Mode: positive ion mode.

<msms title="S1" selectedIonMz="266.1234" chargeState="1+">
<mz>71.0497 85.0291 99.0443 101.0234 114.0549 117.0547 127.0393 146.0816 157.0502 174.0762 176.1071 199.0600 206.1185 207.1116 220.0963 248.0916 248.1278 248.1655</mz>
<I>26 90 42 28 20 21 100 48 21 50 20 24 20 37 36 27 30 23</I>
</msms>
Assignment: Best ion formula, uncertain: C10H20NO7+. The call may need more than this one scan. Confidence 0.67. RT 101 s.
Peaks:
  71.0497 C4H7O+
  85.0291 C4H5O2+
  99.0443 C5H7O2+
  101.0234 C4H5O3+
  117.0547 C5H9O3+
  127.0393 C6H7O3+
  157.0502 C7H9O4+
  174.0762 C7H12NO4+ (C3H8O3 lost)
  199.0600 C9H11O5+ (CH9NO2 lost)

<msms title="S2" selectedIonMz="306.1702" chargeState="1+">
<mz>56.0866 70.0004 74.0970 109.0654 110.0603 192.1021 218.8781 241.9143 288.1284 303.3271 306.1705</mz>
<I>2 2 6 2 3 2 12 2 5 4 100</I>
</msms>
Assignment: Ion formula C17H24NO4+; adduct and structure open. This scan alone may not settle the call. RT 95 s.

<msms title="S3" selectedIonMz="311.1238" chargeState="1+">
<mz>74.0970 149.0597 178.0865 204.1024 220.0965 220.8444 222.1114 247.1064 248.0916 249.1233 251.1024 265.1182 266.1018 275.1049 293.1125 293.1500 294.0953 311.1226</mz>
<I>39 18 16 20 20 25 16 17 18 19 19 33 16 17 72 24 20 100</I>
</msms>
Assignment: Mass differences fit CH3NO to 266.1018, CH2O2 to 265.1182, C2H4O2 to 251.1024. Fragments with one fitting formula: 74.0970 C4H12N+. No formula scored well. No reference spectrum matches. RT 93 s.

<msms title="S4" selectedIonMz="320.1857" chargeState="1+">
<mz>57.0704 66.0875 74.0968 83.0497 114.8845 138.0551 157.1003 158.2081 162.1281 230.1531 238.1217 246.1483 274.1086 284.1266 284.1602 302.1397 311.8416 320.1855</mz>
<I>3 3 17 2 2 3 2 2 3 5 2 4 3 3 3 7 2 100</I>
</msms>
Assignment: Best ion formula, uncertain: C18H26NO4+. RT 94 s.

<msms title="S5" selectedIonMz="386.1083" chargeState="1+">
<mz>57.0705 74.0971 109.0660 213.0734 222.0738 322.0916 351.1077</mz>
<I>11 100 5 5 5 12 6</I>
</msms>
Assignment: Fragments with one fitting formula: 74.0971 C4H12N+, 57.0705 C4H9+. No formula scored well. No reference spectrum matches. RT 102 s.

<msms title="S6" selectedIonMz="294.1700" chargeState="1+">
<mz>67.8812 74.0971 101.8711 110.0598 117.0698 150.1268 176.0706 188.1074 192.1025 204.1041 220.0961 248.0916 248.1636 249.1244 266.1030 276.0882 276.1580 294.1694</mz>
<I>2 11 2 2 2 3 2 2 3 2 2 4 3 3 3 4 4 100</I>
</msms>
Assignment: Ion formula C16H24NO4+; adduct and structure open. RT 97 s.

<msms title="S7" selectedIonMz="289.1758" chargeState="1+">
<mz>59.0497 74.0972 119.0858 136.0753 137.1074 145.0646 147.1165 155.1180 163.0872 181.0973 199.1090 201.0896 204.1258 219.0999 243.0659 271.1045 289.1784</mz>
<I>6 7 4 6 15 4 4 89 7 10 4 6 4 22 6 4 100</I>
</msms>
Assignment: Fragments with one fitting formula: 155.1180 C8H15N2O+, 137.1074 C8H13N2+, 59.0497 C3H7O+. Formula candidates: C13H25N2O5+ 0.29. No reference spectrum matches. RT 100 s.

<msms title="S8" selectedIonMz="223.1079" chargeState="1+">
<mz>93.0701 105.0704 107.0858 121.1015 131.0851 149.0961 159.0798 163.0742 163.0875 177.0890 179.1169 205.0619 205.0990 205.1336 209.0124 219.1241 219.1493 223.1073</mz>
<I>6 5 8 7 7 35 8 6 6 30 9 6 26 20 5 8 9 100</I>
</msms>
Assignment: Ion formula C11H15N2O3+; adduct and structure open. This scan alone may not settle the call. RT 92 s.

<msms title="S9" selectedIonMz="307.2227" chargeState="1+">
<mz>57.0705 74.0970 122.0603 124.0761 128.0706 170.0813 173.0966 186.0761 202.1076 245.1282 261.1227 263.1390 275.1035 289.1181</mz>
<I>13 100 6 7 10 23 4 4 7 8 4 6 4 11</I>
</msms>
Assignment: Fragments with one fitting formula: 74.0970 C4H12N+, 57.0705 C4H9+. Formula candidates: C14H31N2O5+ 0.14. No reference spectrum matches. RT 99 s.

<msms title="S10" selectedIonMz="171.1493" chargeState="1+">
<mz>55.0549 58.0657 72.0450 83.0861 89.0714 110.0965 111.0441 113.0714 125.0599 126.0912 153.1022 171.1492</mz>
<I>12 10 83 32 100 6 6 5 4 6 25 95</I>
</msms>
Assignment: Ion C9H19N2O+, likely [M+H]+ of C9H18N2O; structure open. Confidence 0.87. RT 95 s.
Candidates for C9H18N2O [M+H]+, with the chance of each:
  3-Cyclohexyl-1,1-dimethylurea, CN(C)C(=O)NC1CCCCC1 (14%)
  none of these (86%)
Peaks:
  55.0549 C4H7+
  58.0657 C3H8N+
  72.0450 C3H6NO+ (C6H13N lost)
  83.0861 C6H11+ (C3H8N2O lost)
  89.0714 C3H9N2O+ (C6H10 lost)
  110.0965 C7H12N+ (C2H7NO lost)
  113.0714 C5H9N2O+ (C4H10 lost)
  126.0912 C7H12NO+ (C2H7N lost)
  171.1492 precursor

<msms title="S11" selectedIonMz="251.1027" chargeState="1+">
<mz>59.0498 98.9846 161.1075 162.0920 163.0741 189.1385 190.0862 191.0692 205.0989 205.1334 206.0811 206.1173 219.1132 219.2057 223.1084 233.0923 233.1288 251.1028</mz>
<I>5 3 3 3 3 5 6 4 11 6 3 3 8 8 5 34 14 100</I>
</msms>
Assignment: Ion formula C12H15N2O4+; adduct and structure open. RT 93 s.

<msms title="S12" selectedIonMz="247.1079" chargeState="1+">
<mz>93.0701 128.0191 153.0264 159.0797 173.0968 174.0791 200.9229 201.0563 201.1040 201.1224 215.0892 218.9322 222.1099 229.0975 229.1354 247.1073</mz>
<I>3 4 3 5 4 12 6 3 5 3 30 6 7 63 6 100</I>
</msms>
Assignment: Ion C13H15N2O3+, likely [M+H]+ of C13H14N2O3; structure open. This scan alone may not settle the call. Confidence 0.87. RT 91 s.
Peaks:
  93.0701 C7H9+
  173.0968 C12H13O+ (CH2N2O2 lost)
  174.0791 C10H10N2O+•
  229.0975 C13H13N2O2+ (H2O lost)
  247.1073 precursor

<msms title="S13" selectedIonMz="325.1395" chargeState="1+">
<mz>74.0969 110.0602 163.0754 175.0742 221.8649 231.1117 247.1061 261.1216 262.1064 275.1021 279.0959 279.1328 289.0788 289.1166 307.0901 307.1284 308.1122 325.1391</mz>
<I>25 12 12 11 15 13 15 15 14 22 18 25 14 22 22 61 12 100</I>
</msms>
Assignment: Best ion formula, uncertain: C15H21N2O6+. RT 99 s.

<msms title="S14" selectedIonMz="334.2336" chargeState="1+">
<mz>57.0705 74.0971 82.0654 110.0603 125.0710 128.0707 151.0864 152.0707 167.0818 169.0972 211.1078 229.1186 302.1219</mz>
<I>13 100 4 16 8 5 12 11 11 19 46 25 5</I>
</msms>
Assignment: Fragments with one fitting formula: 128.0707 C6H10NO2+, 125.0710 C6H9N2O+, 110.0603 C6H8NO+, 74.0971 C4H12N+, 57.0705 C4H9+. Formula candidates: C15H32N3O5+ 0.38. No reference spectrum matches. RT 93 s.

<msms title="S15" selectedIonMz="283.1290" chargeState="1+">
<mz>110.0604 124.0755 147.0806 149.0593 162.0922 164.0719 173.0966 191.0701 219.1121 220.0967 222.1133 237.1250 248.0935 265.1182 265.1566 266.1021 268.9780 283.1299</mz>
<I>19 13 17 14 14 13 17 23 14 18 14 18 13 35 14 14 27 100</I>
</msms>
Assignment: Ion C13H19N2O5+, likely [M+H]+ of C13H18N2O5; structure open. Confidence 0.72. RT 98 s.
Candidates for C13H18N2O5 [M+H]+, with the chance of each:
  CC(N)C(=O)C1(CC(NC=O)C(=O)O)C=CC(O)=CC1 (4%)
  NC(CC1(C(=O)C(N)CC(=O)O)C=CC=CC1)C(=O)O (4%)
  2,6-diamino-7-(2,3-dihydroxyphenyl)-7-oxoheptanoic acid, NC(CCCC(N)C(=O)c1cccc(O)c1O)C(=O)O (3%)
  none of these (89%)
Peaks:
  110.0604 C6H8NO+
  124.0755 C7H10NO+
  147.0806 C10H11O+
  149.0593 C9H9O2+
  162.0922 C10H12NO+
  164.0719 C9H10NO2+
  173.0966 C12H13O+
  191.0701 C11H11O3+ (C2H8N2O2 lost)
  220.0967 C12H14NO3+ (CH5NO2 lost)
  222.1133 C12H16NO3+ (CH3NO2 lost)
  265.1182 C13H17N2O4+ (H2O lost)
  266.1021 C13H16NO5+ (NH3 lost)
  283.1299 precursor

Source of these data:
Source given for the study: environmental samples
MS platform: Q Exactive
Sample: material: seawater dissolved organic matter (PPL extract); method: LC-MS/MS positive mode, Q Exactive; setting: CTD cast seawater
Dataset: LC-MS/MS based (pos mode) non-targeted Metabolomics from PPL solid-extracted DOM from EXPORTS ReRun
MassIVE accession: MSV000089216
